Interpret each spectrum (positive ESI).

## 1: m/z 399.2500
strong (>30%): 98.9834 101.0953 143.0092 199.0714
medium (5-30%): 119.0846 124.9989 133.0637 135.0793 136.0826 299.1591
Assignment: [M+H]+ of C18H39O7P, probably Tri(butoxyethyl)phosphate, CCCCOCCOP(=O)(OCCOCCCC)OCCOCCCC. Estimated probability 0.71. tR 14.0 min.
Fragment ions: m/z 98.9834 H4O4P+; m/z 101.0953 C6H13O+; m/z 119.0846 C9H11+; m/z 124.9989 C2H6O4P+; m/z 133.0637 C9H9O+; m/z 135.0793 C9H11O+; m/z 143.0092 C2H8O5P+; m/z 199.0714 C6H16O5P+; m/z 299.1591 C12H28O6P+ loss of C6H12O
Candidates for C18H39O7P [M+H]+, with the chance of each: Tri(butoxyethyl)phosphate, CCCCOCCOP(=O)(OCCOCCCC)OCCOCCCC (0.71); something else (0.29)

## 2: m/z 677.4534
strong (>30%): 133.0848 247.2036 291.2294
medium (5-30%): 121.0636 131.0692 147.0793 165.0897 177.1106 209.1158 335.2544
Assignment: Ranked ion formulas (unconfirmed): C34H65N2O11+ (97% of fragment height); C39H65O9+ (97% of fragment height). tR 14.2 min.

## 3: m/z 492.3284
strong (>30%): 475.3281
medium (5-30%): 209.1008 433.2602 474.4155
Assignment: The ion is C28H46NO6+. This scan alone may not settle the call. Estimated probability 0.97. tR 14.3 min.
Fragment ions: m/z 209.1008 C8H17O6+; m/z 475.3281 C28H45NO5+•

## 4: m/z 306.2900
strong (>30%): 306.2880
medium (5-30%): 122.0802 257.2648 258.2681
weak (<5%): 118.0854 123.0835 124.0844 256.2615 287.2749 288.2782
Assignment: Not annotated. tR 14.3 min.

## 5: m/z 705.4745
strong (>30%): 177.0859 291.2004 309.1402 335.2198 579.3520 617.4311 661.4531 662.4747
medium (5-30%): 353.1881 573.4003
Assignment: Tentative composition C37H69O12+. This scan alone may not settle the call. tR 14.4 min.

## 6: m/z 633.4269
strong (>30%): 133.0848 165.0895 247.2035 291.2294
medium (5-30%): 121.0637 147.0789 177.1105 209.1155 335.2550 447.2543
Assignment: Tentative composition C32H61N2O10+. Estimated probability 0.57. tR 14.4 min.
Fragment ions: m/z 121.0637 C8H9O+; m/z 133.0848 C6H13O3+; m/z 147.0789 C10H11O+; m/z 165.0895 C10H13O2+; m/z 177.1105 C8H17O4+; m/z 209.1155 C12H17O3+; m/z 247.2035 C17H27O+; m/z 291.2294 C19H31O2+; m/z 335.2550 C21H35O3+; m/z 447.2543 C22H39O9+ loss of C10H22N2O
Candidates for C32H57NO10 [M+NH4]+, with the chance of each: CCCCCCCCCc1ccc(OCCOCCOCCOCCOCCOCCOCCOCCOC(N)=O)cc1 (in silico) (0.18); something else (0.82)

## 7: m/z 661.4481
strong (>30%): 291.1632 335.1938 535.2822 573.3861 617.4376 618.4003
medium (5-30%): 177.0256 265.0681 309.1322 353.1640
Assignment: Tentative composition C35H65O11+. This scan alone may not settle the call. Much of the strong signal is not assigned to this ion. tR 14.5 min.

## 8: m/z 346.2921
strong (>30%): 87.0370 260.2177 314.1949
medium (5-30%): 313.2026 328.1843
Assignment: Tentative composition C19H40NO4+. This scan alone may not settle the call. Much of the strong signal is not assigned to this ion. tR 14.5 min.

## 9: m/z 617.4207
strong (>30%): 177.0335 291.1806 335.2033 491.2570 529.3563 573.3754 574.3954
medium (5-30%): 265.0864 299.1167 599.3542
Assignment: The ion is C33H61O10+. This scan alone may not settle the call. Much of the strong signal is not assigned to this ion. tR 14.5 min.

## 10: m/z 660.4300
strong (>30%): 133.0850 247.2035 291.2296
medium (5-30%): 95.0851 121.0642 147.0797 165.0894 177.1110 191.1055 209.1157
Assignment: By mass alone: 133.0850 C6H13O3+, 121.0642 C8H9O+, 95.0851 C7H11+. Commonly read as 133.0850 (polyethylene glycol unit), though other structures fit. tR 14.6 min.

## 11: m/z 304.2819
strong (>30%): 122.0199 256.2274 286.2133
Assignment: Tentative composition C17H38NO3+. This scan alone may not settle the call. tR 14.6 min.

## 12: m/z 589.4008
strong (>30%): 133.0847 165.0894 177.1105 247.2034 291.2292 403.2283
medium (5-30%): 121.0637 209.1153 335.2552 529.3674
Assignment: Ion C30H57N2O9+, likely [M+NH4]+ of C30H53NO9; structure open. Estimated probability 0.80. tR 14.6 min.
Fragment ions: m/z 121.0637 C8H9O+; m/z 133.0847 C6H13O3+; m/z 165.0894 C10H13O2+; m/z 177.1105 C8H17O4+; m/z 209.1153 C12H17O3+; m/z 247.2034 C17H27O+; m/z 291.2292 C19H31O2+; m/z 335.2552 C21H35O3+; m/z 403.2283 C20H35O8+ loss of C10H22N2O; m/z 529.3674 C29H53O8+ loss of CH4N2O
Candidates for C30H53NO9 [M+NH4]+, with the chance of each: CCCCCCCCCc1ccc(OCCOCCOCCOCCOCCOCCOCCOC(N)=O)cc1 (in silico) (0.11); something else (0.89)

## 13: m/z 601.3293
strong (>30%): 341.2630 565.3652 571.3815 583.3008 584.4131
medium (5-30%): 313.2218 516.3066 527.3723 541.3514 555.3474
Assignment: The ion is C27H54O12P+. This scan alone may not settle the call. Much of the strong signal is not assigned to this ion. tR 14.6 min.

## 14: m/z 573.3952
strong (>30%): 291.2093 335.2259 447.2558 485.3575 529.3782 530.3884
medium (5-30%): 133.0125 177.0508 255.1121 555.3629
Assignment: Tentative composition C31H57O9+. This scan alone may not settle the call. tR 14.7 min.

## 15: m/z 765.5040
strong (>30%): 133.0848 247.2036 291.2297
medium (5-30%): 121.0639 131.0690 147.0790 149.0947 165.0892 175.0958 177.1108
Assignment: Tentative composition C38H73N2O13+. Estimated probability 0.56. tR 14.7 min.
Fragment ions: m/z 121.0639 C8H9O+; m/z 131.0690 C6H11O3+; m/z 133.0848 C6H13O3+; m/z 147.0790 C10H11O+; m/z 149.0947 C10H13O+; m/z 165.0892 C10H13O2+; m/z 175.0958 C8H15O4+; m/z 177.1108 C8H17O4+; m/z 247.2036 C17H27O+; m/z 291.2297 C19H31O2+

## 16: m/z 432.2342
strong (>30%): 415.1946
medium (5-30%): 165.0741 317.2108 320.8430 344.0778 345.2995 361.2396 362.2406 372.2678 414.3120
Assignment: Tentative composition C24H34NO6+. This scan alone may not settle the call. Much of the strong signal is not assigned to this ion. tR 14.7 min.

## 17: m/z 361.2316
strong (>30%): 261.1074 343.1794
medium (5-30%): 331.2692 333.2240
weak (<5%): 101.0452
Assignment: Ion C20H34NaO4+, likely [M+Na]+ of C20H34O4; structure open. This ion alone may not settle the call. Estimated probability 0.79. tR 14.7 min.
Fragment ions: m/z 261.1074 C13H18NaO4+ loss of C7H16

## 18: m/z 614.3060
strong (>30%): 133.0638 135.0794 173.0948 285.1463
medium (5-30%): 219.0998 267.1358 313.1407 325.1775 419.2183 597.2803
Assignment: Tentatively CC(C)(c1ccc(OCC(O)COc2ccc(Cc3ccc(OCC4CO4)cc3)cc2)cc1)c1ccc(OCC2CO2)cc1 or a related isomer (C37H40O7, [M+NH4]+). Estimated probability 0.51. tR 14.7 min.
Fragment ions: m/z 133.0638 C9H9O+; m/z 135.0794 C9H11O+; m/z 173.0948 C12H13O+; m/z 219.0998 C13H15O3+; m/z 267.1358 C18H19O2+; m/z 285.1463 C18H21O3+; m/z 313.1407 C19H21O4+; m/z 325.1775 C21H25O3+; m/z 419.2183 C27H31O4+ loss of C10H13NO3; m/z 597.2803 C37H41O7+ loss of NH3

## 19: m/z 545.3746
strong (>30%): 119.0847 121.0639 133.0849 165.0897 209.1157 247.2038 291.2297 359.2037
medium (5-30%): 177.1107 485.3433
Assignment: Ion C28H53N2O8+, likely [M+NH4]+ of C28H49NO8; structure open. Estimated probability 0.90. tR 14.8 min.
Fragment ions: m/z 119.0847 C9H11+; m/z 121.0639 C8H9O+; m/z 165.0897 C10H13O2+; m/z 209.1157 C12H17O3+; m/z 247.2038 C17H27O+; m/z 291.2297 C19H31O2+; m/z 359.2037 C18H31O7+ loss of C10H22N2O; m/z 485.3433 C27H49O7+ loss of CH4N2O
Candidates for C28H49NO8 [M+NH4]+, with the chance of each: CCCCCCCCCc1ccc(OCCOCCOCCOCCOCCOCCOC(N)=O)cc1 (in silico) (0.16); something else (0.84)

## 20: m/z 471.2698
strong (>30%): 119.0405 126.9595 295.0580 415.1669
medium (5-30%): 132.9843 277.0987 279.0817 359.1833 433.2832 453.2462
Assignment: Tentative composition C28H39O6+. This scan alone may not settle the call. Much of the strong signal is not assigned to this ion. tR 14.9 min.

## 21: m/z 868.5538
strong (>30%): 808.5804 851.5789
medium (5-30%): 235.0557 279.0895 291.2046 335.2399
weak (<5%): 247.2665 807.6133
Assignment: The ion is C43H82NO16+. This scan alone may not settle the call. tR 14.9 min.

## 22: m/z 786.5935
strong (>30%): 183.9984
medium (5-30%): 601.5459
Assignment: Tentative composition C44H85NO8P+. This scan alone may not settle the call. Estimated probability 0.72. tR 14.9 min.
Fragment ions: m/z 183.9984 C3H7NO6P+

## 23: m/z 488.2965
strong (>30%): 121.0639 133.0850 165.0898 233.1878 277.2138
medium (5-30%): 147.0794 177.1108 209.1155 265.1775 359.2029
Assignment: Tentative composition C28H42NO6+. This ion alone may not settle the call. Estimated probability 0.67. tR 14.9 min.
Fragment ions: m/z 121.0639 C8H9O+; m/z 147.0794 C10H11O+; m/z 165.0898 C10H13O2+; m/z 209.1155 C12H17O3+; m/z 233.1878 C16H25O+; m/z 265.1775 C16H25O3+; m/z 277.2138 C18H29O2+

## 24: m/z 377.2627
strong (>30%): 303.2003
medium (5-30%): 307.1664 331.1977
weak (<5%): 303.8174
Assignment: Tentative composition C21H38NaO4+. This scan alone may not settle the call. Much of the strong signal is not assigned to this ion. tR 15.0 min.

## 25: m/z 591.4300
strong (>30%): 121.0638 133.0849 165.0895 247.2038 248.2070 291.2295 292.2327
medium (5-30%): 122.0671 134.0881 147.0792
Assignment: Ranked ion formulas (unconfirmed): C34H59N2O6+ (87% of fragment height). tR 15.0 min.

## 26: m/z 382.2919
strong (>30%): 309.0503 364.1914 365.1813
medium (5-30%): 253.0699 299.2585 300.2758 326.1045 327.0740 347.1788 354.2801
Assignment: Tentative composition C22H40NO4+. This scan alone may not settle the call. Much of the strong signal is not assigned to this ion. tR 15.1 min.

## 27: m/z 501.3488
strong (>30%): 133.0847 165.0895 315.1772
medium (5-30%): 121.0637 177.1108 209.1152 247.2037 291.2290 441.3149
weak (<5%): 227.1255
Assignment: Ranked ion formulas (unconfirmed): C26H49N2O7+ (78% of fragment height). tR 15.1 min.

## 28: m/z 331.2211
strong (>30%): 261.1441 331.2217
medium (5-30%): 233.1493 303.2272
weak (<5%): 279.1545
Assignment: Ranked ion formulas (unconfirmed): C19H32NaO3+ (91% of fragment height). Precursor loses CO to 303.2272. tR 15.2 min.

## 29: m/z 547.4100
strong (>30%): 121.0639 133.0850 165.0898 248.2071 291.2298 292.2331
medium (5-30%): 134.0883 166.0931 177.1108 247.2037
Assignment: By mass alone: 133.0850 C6H13O3+, 121.0639 C8H9O+. Commonly read as 133.0850 (polyethylene glycol unit), though other structures fit. tR 15.2 min.

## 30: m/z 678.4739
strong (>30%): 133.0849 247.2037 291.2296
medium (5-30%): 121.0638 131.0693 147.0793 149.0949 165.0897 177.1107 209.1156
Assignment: Tentatively CCCCCCCCCc1ccc(OCCOCCOCCOCCOCCOCCOCCOCCOCCOCCO)cc1 or a related isomer (C35H64O11, [M+NH4]+). Estimated probability 0.53. tR 15.3 min.
Fragment ions: m/z 121.0638 C8H9O+; m/z 131.0693 C6H11O3+; m/z 133.0849 C6H13O3+; m/z 147.0793 C10H11O+; m/z 149.0949 C10H13O+; m/z 165.0897 C10H13O2+; m/z 177.1107 C8H17O4+; m/z 209.1156 C12H17O3+; m/z 247.2037 C17H27O+; m/z 291.2296 C19H31O2+
Candidates for C35H64O11 [M+NH4]+, with the chance of each: CCCCCCCCCc1ccc(OCCOCCOCCOCCOCCOCCOCCOCCOCCOCCO)cc1 (0.34); CC(C)CC(C)CC(C)c1ccc(OCCOCCOCCOCCOCCOCCOCCOCCOCCOCCO)cc1 (0.06); CCC(C)CCC(CC)c1ccc(OCCOCCOCCOCCOCCOCCOCCOCCOCCOCCO)cc1 (0.06); CCCCCCC(C)(C)c1ccc(OCCOCCOCCOCCOCCOCCOCCOCCOCCOCCO)cc1 (0.04); CC(C)CCCCCCc1ccc(OCCOCCOCCOCCOCCOCCOCCOCCOCCOCCO)cc1 (0.03); something else (0.47)

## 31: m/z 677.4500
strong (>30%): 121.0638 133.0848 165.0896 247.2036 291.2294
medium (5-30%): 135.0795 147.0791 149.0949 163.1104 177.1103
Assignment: Ranked ion formulas (unconfirmed): C46H61O4+ (94% of fragment height). By mass alone: 135.0795 C9H11O+. tR 15.3 min.

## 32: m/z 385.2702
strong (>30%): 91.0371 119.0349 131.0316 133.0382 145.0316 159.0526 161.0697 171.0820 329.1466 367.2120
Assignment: Tentative composition C25H37O3+. This scan alone may not settle the call. Much of the strong signal is not assigned to this ion. tR 15.3 min.

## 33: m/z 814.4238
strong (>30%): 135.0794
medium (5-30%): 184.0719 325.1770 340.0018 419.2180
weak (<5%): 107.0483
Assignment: [M+NH4]+ of C51H56O8, probably CC(C)(c1ccc(O)cc1)c1ccc(OCC(O)COc2ccc(C(C)(C)c3ccc(OCC(O)COc4ccc(C(C)(C)c5ccc(O)cc5)cc4)cc3)cc2)cc1. Estimated probability 0.72. tR 15.3 min.
Fragment ions: m/z 107.0483 C7H7O+; m/z 135.0794 C9H11O+; m/z 184.0719 C9H12O4+•; m/z 325.1770 C21H25O3+; m/z 419.2180 C27H31O4+
Candidates for C51H56O8 [M+NH4]+, with the chance of each: CC(C)(c1ccc(O)cc1)c1ccc(OCC(O)COc2ccc(C(C)(C)c3ccc(OCC(O)COc4ccc(C(C)(C)c5ccc(O)cc5)cc4)cc3)cc2)cc1 (0.72); something else (0.28)

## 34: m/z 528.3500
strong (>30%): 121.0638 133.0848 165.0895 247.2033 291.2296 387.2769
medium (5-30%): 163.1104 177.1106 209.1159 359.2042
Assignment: Ranked ion formulas (unconfirmed): C29H54NO3S2+ (96% of fragment height). tR 15.4 min.

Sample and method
Sample origin: Homo sapiens
Instrument: LTQ Orbitrap Velos
Preparation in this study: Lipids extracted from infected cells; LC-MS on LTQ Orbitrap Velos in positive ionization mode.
Material: cells
Time: 0 h post-infection
Treatment: mock infection
Dose: MOI 5
Method: lipidomics, positive ionization, LTQ Orbitrap Velos
Strain: 2B4
Title: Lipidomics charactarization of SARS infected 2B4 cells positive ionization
Keywords: proteomics
